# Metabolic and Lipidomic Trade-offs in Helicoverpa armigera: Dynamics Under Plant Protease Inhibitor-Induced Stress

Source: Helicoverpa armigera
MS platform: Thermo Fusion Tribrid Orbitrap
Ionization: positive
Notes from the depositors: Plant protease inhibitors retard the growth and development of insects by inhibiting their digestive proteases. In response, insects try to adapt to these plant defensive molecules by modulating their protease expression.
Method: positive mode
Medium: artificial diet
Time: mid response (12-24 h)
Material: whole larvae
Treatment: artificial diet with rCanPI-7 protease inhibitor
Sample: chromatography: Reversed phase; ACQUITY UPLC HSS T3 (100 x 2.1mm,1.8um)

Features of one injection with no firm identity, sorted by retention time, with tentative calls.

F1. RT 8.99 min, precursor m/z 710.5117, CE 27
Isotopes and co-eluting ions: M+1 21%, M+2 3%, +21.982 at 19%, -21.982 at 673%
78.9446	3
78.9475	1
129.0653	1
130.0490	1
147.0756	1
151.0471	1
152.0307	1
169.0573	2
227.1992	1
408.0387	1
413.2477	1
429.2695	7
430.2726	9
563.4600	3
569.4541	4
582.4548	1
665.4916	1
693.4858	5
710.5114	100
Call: Ion formula probably C41H70N2NaO6+. The selected precursor is its M+1 isotope peak.

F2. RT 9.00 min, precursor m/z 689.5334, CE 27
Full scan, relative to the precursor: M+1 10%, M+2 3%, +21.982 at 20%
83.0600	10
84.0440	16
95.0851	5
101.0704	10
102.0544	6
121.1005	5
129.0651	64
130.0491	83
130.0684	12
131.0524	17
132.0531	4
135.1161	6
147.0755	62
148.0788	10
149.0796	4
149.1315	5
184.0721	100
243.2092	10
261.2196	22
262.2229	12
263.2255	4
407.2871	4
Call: Fragments with one fitting formula: 135.1161 C10H15+, 130.0491 C5H8NO3+, 102.0544 C4H8NO2+, 101.0704 C4H9N2O+, 84.0440 C4H6NO+, 83.0600 C4H7N2+. Possible markers: 84.0440 (glutamate or glutamine fragment).

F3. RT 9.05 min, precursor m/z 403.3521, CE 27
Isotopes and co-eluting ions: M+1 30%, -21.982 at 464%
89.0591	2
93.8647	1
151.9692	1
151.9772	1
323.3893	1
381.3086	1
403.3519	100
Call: The ion is C25H48NaO2+. This ion alone may not settle the call.

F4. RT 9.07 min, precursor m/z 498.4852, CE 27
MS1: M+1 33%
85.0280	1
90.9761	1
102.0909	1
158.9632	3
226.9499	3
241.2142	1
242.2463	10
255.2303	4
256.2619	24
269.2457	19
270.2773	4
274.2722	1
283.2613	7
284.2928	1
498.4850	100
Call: Candidate ion formulas, none certain: C31H64NO3+ (score 0.50, explains 85%). The first would be C31H63NO3 as [M+H]+. Under C31H64NO3+: fragments: 284.2928 C18H38NO+, 283.2613 C18H35O2+, 270.2773 C17H36NO+, 269.2457 C17H33O2+, 256.2619 C16H34NO+, 255.2303 C16H31O2+, 242.2463 C15H32NO+, 241.2142 C15H29O2+.

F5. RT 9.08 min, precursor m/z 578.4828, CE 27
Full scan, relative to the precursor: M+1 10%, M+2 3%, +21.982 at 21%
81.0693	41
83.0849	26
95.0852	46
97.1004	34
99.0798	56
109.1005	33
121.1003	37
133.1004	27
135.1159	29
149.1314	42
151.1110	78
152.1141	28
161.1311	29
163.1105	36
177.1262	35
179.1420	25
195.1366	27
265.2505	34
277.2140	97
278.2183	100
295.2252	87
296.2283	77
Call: Ion formula probably C36H65O5+. The selected precursor is its M+1 isotope peak.

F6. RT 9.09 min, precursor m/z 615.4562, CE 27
89.0592	4
91.0538	8	C7H7+
105.0692	2
109.0643	1
133.1004	100	C10H13+
147.0796	17	C10H11O+
147.1160	2
148.8332	2
148.8428	3
149.0950	4	C10H13O+
153.0901	3
177.1111	2
195.1366	3
196.1401	2
278.2185	2
279.2312	4	C18H31O2+
280.2338	3
317.2072	4
321.2383	5
333.2018	15
335.2174	7
615.4571	73	C36H64NaO6+ precursor
Call: Ion C36H64NaO6+, likely [M+Na]+ of C36H64O6; structure open. A better scan would help confirm this. The spectrum may be mixed.

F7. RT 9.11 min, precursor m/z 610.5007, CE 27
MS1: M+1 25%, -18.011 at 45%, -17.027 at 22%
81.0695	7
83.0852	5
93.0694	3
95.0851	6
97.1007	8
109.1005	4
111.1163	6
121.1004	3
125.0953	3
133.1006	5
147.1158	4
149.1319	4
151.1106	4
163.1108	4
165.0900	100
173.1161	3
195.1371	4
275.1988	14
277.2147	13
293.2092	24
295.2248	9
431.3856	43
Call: Fragments with one fitting formula: 133.1006 C10H13+, 111.1163 C8H15+, 97.1007 C7H13+, 95.0851 C7H11+, 83.0852 C6H11+, 81.0695 C6H9+. Candidate ion formulas, none certain: C36H68NO6+ (score 0.32, explains 100%).

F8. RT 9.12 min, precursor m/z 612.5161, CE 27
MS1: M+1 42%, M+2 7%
81.0695	11	C6H9+
93.0695	6	C7H9+
95.0851	9	C7H11+
99.0799	8	C6H11O+
111.0799	6	C7H11O+
121.1006	5	C9H13+
133.1004	10	C10H13+
135.1161	13	C10H15+
149.1316	35	C11H17+
151.1108	13	C10H15O+
159.1159	14	C12H15+
161.1315	8	C12H17+
163.1108	6	C11H15O+
177.1263	14	C12H17O+
179.1419	7	C12H19O+
195.1367	100	C12H19O2+
213.1472	31	C12H21O3+
259.2039	11	C18H27O+
265.2509	11	C18H33O+
277.2144	76	C18H29O2+
295.2248	74	C18H31O3+
577.4783	5	C36H65O5+ (H2O + NH3 lost)
Call: Ion C36H70NO6+, likely [M+NH4]+ of C36H66O6; structure open.

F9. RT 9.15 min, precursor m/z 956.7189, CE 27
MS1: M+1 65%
111.0198	2
133.0852	2
148.8275	2
148.8353	2
148.8451	4
148.8539	3
148.8631	2
199.1680	5	C12H23O2+
227.1990	93	C14H27O2+
255.2301	100	C16H31O2+
283.2458	1
283.2607	6	C18H35O2+
330.3575	1
597.5115	1
719.7867	1
824.4267	2
881.6324	2
Call: Ion C50H102NO15+, likely [M+NH4]+ of C50H98O15; structure open.
Candidates for C50H98O15 [M+NH4]+, with the chance of each: CCCCCCCCCCCCCC(=O)OCCOCCOCCOCCOCCOCCOCCOCCOCCOCCOCCOCCOC(=O)CCCCCCCCCCC (in silico) (22%); none of these (78%)

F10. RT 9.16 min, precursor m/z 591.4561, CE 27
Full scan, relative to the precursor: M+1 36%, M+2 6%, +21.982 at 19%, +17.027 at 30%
95.0850	1
137.0589	1	C8H9O2+
195.0980	5	C9H16NaO3+
235.1290	4	C12H20NaO3+
279.2279	1
293.2095	1
294.2119	1
317.2068	1
335.2171	28	C18H32NaO4+
573.4451	3	C34H62NaO5+ (H2O lost)
591.4557	100	C34H64NaO6+ precursor
Call: Ion C34H64NaO6+, likely [M+Na]+ of C34H64O6; structure open. Likely class: Fatty Acyls. This ion alone may not settle the call.

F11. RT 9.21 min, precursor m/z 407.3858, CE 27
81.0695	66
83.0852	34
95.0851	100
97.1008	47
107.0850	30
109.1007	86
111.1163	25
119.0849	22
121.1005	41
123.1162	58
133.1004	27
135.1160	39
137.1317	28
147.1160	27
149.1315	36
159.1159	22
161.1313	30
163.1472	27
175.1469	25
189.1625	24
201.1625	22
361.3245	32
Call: Fragments with one fitting formula: 163.1472 C12H19+, 159.1159 C12H15+, 147.1160 C11H15+, 137.1317 C10H17+, 135.1160 C10H15+, 133.1004 C10H13+, 123.1162 C9H15+, 121.1005 C9H13+, 119.0849 C9H11+, 111.1163 C8H15+, 109.1007 C8H13+, 107.0850 C8H11+, 97.1008 C7H13+, 95.0851 C7H11+, 83.0852 C6H11+, 81.0695 C6H9+. Candidate ion formulas, none certain: C27H51O2+ (score 0.43, explains 95%). The spectrum may be mixed.

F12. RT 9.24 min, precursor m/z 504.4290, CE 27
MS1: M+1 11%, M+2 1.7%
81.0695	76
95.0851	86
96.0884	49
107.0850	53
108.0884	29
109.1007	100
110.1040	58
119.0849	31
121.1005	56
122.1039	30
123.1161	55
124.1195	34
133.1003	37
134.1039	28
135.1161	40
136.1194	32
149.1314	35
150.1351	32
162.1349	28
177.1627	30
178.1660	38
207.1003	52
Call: Fragments with one fitting formula: 135.1161 C10H15+, 123.1161 C9H15+, 121.1005 C9H13+, 119.0849 C9H11+, 109.1007 C8H13+, 107.0850 C8H11+, 95.0851 C7H11+, 81.0695 C6H9+.

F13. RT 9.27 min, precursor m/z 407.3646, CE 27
81.0695	51	C6H9+
83.0851	28	C6H11+
95.0851	80	C7H11+
97.1008	32	C7H13+
107.0850	25	C8H11+
109.1007	74	C8H13+
121.1005	41	C9H13+
123.1162	45	C9H15+
129.0652	65
130.0492	100
135.1161	36	C10H15+
137.1317	23	C10H17+
147.0755	61
147.1160	29	C11H15+
149.1316	36	C11H17+
159.1159	21	C12H15+
163.1472	22	C12H19+
175.1472	21	C13H19+
243.2094	24	C18H27+
261.2198	22
361.3249	30
407.3633	94	C30H47+ precursor
Call: The ion is C30H47+. A better scan would help confirm this. The spectrum may be mixed.

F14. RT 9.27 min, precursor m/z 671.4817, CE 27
81.0695	3	C6H9+
95.0851	3	C7H11+
119.0849	11	C9H11+
120.0883	3
184.0722	3
279.2301	7
280.2332	6
333.2013	17
335.2169	4
337.2716	6
338.2745	6
339.2871	28
340.2905	28
353.2657	5
354.2693	6
355.2820	3
356.2849	3
389.2267	7
583.3928	8	C34H56NaO6+ (C5H12O lost)
618.5139	17
636.5234	4
671.4823	100	C39H68NaO7+ precursor
Call: Ion formula probably C39H68NaO7+. The spectrum may be mixed.

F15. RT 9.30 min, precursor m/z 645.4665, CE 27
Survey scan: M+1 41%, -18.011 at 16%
89.0591	3
95.0849	2	C7H11+
109.1006	1	C8H13+
133.0849	3
227.1989	2	C14H27O2+
228.2019	2
261.2193	2
262.2225	2
279.2302	4
280.2336	3
309.2763	2
313.2716	17	C19H37O3+
314.2751	14
333.2014	17
353.2662	4
354.2697	7
371.2765	2
372.2800	2
389.2270	9	C21H34NaO5+
592.4984	9
610.5093	4
645.4661	100	C37H66NaO7+ precursor
Call: Ion formula probably C37H66NaO7+. This ion alone may not settle the call.
